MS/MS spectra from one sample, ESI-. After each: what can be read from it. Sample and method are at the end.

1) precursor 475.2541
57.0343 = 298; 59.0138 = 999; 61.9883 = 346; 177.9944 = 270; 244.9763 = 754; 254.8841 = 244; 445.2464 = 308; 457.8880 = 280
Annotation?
Tentative composition C23H39O10-. The spectrum may be mixed. Retention time: 17.6 min. CE 30.

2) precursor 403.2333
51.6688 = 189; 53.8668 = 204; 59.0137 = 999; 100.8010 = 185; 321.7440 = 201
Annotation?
Composition C20H35O8-; not identified further. This scan alone may not settle the call. The spectrum may be mixed. Retention time: 17.6 min. CE 30.
Assigned peaks: 59.0137 C2H3O2-

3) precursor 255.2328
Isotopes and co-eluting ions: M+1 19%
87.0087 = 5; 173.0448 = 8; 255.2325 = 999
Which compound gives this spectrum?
Composition C16H31O2-; not identified further. Possibly formed in the source. Retention time: 17.6 min. CE 30.

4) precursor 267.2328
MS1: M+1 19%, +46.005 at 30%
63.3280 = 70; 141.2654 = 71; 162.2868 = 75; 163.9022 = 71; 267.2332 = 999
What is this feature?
Tentative composition C17H31O2-. This scan alone may not settle the call. Retention time: 17.6 min. CE 30.

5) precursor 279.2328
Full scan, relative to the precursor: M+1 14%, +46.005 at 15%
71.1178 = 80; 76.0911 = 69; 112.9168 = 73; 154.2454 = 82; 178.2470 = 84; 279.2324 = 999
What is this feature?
Composition C18H31O2-; not identified further. Possibly formed in the source. Retention time: 17.6 min. CE 30.

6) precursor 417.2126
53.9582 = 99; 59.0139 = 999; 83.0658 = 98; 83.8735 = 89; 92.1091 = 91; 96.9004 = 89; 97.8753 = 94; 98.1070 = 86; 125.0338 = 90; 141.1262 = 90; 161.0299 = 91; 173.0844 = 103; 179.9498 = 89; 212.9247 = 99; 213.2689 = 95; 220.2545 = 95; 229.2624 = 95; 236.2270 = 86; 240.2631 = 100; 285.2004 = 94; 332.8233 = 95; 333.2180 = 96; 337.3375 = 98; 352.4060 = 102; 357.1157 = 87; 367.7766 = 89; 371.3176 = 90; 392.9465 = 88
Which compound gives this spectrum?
Tentative composition C20H33O9-. This scan alone may not settle the call. The spectrum may be mixed. Retention time: 17.6 min. CE 30.
Assigned peaks: 59.0139 C2H3O2-

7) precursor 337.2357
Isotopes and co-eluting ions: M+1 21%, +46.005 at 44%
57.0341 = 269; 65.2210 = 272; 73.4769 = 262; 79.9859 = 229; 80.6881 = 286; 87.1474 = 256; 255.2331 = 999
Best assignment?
Tentative composition C18H34NaO4-. This ion alone may not settle the call. Much of the strong signal is not assigned to this ion. Retention time: 17.6 min. CE 30.

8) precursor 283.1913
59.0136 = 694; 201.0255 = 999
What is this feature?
Tentative composition C16H27O4-. The spectrum may be mixed. Retention time: 17.6 min. CE 30.

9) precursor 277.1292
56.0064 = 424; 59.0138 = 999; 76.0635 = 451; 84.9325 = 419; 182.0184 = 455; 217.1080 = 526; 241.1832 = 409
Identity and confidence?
Tentative composition C12H21O7-. This ion alone may not settle the call. The spectrum may be mixed. Retention time: 17.6 min. CE 30.

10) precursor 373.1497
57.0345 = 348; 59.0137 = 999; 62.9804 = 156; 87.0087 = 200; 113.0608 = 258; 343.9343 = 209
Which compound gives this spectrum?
Tentative composition C17H25O9-. This scan alone may not settle the call. The spectrum may be mixed. Retention time: 17.6 min. CE 30.
Assigned peaks: 57.0345 C3H5O-; 59.0137 C2H3O2-; 87.0087 C3H3O3-; 113.0608 C6H9O2-

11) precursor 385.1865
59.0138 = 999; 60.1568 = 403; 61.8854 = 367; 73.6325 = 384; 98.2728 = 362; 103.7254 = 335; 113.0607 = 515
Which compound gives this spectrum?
Tentative composition C19H29O8-. This ion alone may not settle the call. Much of the strong signal is not assigned to this ion. The spectrum may be mixed. Retention time: 17.6 min. CE 30.

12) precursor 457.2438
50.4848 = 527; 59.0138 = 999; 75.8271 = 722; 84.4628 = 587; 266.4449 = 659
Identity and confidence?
Tentative composition C23H37O9-. This ion alone may not settle the call. Much of the strong signal is not assigned to this ion. The spectrum may be mixed. Retention time: 17.6 min. CE 30.

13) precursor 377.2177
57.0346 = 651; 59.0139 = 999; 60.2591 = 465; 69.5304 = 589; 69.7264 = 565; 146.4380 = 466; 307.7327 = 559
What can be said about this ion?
Tentative composition C18H33O8-. Much of the strong signal is not assigned to this ion. The spectrum may be mixed. Retention time: 17.6 min. CE 30.

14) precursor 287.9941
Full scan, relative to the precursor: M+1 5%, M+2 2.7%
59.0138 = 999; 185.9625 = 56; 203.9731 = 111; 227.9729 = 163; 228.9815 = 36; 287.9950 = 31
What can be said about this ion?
Formula candidates: C8H8N3O5P2- (score 0.68, explains 87%). The first would be C8H9N3O5P2 as [M-H]-. If C8H8N3O5P2-: fragments: 227.9729 C6H4N3O3P2-, 203.9731 C4H4N3O3P2-, 59.0138 C2H3O2-. Losses from the precursor: C2H4O2 to 227.9729. Retention time: 17.6 min. CE 30.

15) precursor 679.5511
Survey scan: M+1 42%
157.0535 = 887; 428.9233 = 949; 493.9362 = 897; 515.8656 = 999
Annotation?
Likely inorganic or metal-containing ion. Retention time: 17.6 min. CE 30.

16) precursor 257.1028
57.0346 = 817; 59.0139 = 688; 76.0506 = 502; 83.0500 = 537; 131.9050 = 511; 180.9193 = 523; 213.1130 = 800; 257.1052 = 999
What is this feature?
Tentative composition C12H17O6-. The spectrum may be mixed. Retention time: 17.6 min. CE 30.
Assigned peaks: 57.0346 C3H5O-; 59.0139 C2H3O2-; 83.0500 C5H7O-; 213.1130 C11H17O4- (loss of CO2); 257.1052 C12H17O6- precursor
Ranked candidates for C12H18O6 [M-H]-: 10% CC(=O)OC1C(=O)CC2(COC(C)(C)O2)CC1O; 90% none of these

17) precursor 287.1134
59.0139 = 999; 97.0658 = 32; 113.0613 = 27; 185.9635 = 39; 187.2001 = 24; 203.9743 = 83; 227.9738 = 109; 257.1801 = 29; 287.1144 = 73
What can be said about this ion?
Tentative composition C13H19O7-. The spectrum may be mixed. Retention time: 17.6 min. CE 30.
Assigned peaks: 59.0139 C2H3O2-; 287.1144 C13H19O7- precursor

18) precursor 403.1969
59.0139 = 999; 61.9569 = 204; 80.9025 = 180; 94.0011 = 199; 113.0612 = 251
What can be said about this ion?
Tentative composition C19H31O9-. The spectrum may be mixed. Retention time: 17.6 min. CE 30.
Assigned peaks: 59.0139 C2H3O2-; 113.0612 C6H9O2-

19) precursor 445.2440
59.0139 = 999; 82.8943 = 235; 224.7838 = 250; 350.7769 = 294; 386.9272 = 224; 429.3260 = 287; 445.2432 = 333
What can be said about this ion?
Tentative composition C22H37O9-. This scan alone may not settle the call. The spectrum may be mixed. Retention time: 17.6 min. CE 30.

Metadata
Sample origin: Caenorhabditis elegans
MS platform: Thermo Orbitrap ID-X Tribrid
This injection: method: negative mode lipidomics, C18; material: whole worms (day 1 adults); genotype: osm-8(dr170) mutant; time: day 1 adult; medium: NGM plates with OP50, 51 mM NaCl; chromatography: Reversed phase; Thermo Accucore Vanquish C18+ UHPLC (100 x 2.1mm, 1.5um)
Study: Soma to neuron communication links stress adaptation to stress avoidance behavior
